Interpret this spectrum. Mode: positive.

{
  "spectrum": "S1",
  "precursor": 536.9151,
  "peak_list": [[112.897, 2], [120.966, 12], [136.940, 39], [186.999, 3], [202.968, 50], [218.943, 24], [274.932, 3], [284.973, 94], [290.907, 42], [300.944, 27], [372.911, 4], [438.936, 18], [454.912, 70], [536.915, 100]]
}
Reads as inorganic or metal-containing ion. Confidence 0.80. Retention time: 0.4 min.

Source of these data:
Source: Homo sapiens
Clinical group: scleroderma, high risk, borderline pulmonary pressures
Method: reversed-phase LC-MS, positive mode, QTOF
Treatment: peak exercise
Material: plasma
Data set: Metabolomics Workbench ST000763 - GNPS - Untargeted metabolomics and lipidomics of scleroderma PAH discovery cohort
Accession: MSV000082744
